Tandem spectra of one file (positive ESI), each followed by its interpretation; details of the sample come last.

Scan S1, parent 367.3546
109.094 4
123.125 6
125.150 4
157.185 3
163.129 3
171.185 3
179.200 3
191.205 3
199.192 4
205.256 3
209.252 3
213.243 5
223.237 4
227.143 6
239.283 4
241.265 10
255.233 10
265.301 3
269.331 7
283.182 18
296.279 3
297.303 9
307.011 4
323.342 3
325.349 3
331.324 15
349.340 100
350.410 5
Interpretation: The ion is C24H47O2+. This scan alone may not settle the call. Eluted at 2369 s.

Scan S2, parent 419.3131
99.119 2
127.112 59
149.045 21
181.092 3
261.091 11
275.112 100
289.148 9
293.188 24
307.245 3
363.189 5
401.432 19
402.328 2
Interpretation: The ion is C26H43O4+. This scan alone may not settle the call. Some main peaks are unassigned, so the spectrum may be mixed. Eluted at 2380 s.

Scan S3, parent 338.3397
95.131 2
97.094 3
111.100 3
128.100 2
135.082 2
142.120 3
149.129 2
156.175 3
170.155 3
177.106 3
184.108 3
198.168 4
226.253 5 C15H32N+
240.260 6
254.220 6
268.228 5
282.261 4
303.307 54
321.337 100
Interpretation: Ion formula probably C22H44NO+. Confidence 0.68. Eluted at 2381 s.

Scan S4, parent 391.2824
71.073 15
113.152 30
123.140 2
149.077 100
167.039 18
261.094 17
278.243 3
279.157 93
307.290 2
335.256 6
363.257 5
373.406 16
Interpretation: C24H39O4+; most likely C24H38O4 as [M+H]+. No structure assigned. Some main peaks are unassigned, so the spectrum may be mixed. Eluted at 2392 s.

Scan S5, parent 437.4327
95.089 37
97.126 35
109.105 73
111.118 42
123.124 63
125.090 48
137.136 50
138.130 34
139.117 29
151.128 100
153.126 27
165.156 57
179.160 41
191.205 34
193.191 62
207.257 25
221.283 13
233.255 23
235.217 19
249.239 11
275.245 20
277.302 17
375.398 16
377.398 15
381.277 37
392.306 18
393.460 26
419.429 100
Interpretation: The ion is C29H57O2+. This scan alone may not settle the call. Some main peaks are unassigned, so the spectrum may be mixed. Eluted at 2393 s.

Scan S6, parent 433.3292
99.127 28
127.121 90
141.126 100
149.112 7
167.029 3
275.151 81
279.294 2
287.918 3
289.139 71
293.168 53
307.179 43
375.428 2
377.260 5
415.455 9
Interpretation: Ion formula probably C27H45O4+. Some main peaks are unassigned, so the spectrum may be mixed. Eluted at 2404 s.

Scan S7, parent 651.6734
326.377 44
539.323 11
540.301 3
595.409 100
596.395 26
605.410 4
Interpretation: The ion is C42H87N2O2+. This scan alone may not settle the call. Some main peaks are unassigned, so the spectrum may be mixed. Eluted at 2426 s.

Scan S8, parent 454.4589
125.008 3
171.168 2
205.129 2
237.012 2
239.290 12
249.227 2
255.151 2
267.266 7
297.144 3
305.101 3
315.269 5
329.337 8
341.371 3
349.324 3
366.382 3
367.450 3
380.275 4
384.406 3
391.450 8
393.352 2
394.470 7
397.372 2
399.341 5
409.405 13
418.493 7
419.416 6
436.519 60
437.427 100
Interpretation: Ion formula probably C29H60NO2+. This scan alone may not settle the call. Eluted at 2433 s.

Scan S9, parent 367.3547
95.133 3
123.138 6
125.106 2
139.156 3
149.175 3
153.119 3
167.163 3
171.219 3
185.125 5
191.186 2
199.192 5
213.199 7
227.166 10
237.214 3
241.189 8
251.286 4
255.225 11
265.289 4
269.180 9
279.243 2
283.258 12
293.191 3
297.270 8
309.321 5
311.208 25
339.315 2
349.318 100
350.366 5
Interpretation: The ion is C24H47O2+. This scan alone may not settle the call. Some main peaks are unassigned, so the spectrum may be mixed. Eluted at 2437 s.

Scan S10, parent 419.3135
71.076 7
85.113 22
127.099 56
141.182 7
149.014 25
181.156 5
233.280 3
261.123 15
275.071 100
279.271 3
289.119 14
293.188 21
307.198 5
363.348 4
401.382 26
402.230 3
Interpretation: The ion is C26H43O4+. This scan alone may not settle the call. Some main peaks are unassigned, so the spectrum may be mixed. Eluted at 2451 s.

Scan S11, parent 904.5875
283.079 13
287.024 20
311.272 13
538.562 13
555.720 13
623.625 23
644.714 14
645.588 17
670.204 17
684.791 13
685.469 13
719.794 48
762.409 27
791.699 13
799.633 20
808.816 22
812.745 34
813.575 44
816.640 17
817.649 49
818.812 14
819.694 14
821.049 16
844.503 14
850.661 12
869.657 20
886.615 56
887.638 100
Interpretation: Ion formula probably C47H87NO13P+. Some main peaks are unassigned, so the spectrum may be mixed. Eluted at 2453 s.

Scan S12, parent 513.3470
401.222 11 C24H34O3P+
457.285 100 C28H42O3P+ (loss of C4H8)
513.347 45 C32H50O3P+ (precursor)
Interpretation: Ion formula probably C32H50O3P+. Confidence 0.72. Eluted at 2457 s.
Structure candidates for C32H49O3P [M+H]+, most likely first: CC(C)COp1oc2c(C(C)(C)C)cc(C(C)(C)C)cc2c2cc(C(C)(C)C)cc(C(C)(C)C)c2o1, p=0.12; CCCCOp1oc2c(C(C)(C)C)cc(C(C)(C)C)cc2c2cc(C(C)(C)C)cc(C(C)(C)C)c2o1 (in silico), p=0.08; CC(C)COp1oc2c(CC(C)C)cc(CC(C)C)cc2c2cc(CC(C)C)cc(CC(C)C)c2o1, p=0.04; something else, p=0.76

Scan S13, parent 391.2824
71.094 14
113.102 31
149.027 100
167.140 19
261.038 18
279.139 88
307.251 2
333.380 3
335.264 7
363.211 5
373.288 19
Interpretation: Ion formula probably C24H39O4+. Some main peaks are unassigned, so the spectrum may be mixed. Eluted at 2461 s.

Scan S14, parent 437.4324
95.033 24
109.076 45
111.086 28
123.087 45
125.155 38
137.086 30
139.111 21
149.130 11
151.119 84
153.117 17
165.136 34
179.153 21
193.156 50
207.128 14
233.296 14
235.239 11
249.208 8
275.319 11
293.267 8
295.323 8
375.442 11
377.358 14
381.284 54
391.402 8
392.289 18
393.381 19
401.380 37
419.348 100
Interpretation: The ion is C29H57O2+. This scan alone may not settle the call. Some main peaks are unassigned, so the spectrum may be mixed. Eluted at 2463 s.

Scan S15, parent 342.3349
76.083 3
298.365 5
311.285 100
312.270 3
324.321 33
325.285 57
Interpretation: Ion formula probably C21H44NO2+. Eluted at 2468 s.

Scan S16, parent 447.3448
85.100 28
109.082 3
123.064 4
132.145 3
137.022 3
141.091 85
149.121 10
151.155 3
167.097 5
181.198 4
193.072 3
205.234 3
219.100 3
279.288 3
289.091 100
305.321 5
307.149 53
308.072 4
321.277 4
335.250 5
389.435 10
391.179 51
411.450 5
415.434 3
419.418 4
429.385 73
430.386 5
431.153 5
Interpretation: Ion formula probably C28H47O4+. Some main peaks are unassigned, so the spectrum may be mixed. Eluted at 2478 s.

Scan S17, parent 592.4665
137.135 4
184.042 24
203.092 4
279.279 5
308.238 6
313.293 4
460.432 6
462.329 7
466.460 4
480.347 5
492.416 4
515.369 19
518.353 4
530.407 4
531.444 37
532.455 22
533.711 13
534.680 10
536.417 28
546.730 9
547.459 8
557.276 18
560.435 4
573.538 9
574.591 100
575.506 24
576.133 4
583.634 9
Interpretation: The ion is C32H67NO6P+. This scan alone may not settle the call. Eluted at 2491 s.

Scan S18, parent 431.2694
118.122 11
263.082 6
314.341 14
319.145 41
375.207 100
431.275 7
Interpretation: Losses from the precursor: C4H8 to 375.207. By mass alone: 118.122 C6H16NO+. Eluted at 2503 s.

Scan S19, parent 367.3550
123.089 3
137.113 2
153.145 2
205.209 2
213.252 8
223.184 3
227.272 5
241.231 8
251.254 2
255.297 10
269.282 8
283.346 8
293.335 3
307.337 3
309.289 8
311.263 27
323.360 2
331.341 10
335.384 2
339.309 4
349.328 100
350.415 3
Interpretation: Ion formula probably C24H47O2+. Some main peaks are unassigned, so the spectrum may be mixed. Eluted at 2506 s.

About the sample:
Species: Homo sapiens
Mass spectrometer: LTQ Orbitrap Velos
Extract: MPLEx chloroform phase (lipids)
Treatment: icMERS-CoV infection
Time: 24 h
Method: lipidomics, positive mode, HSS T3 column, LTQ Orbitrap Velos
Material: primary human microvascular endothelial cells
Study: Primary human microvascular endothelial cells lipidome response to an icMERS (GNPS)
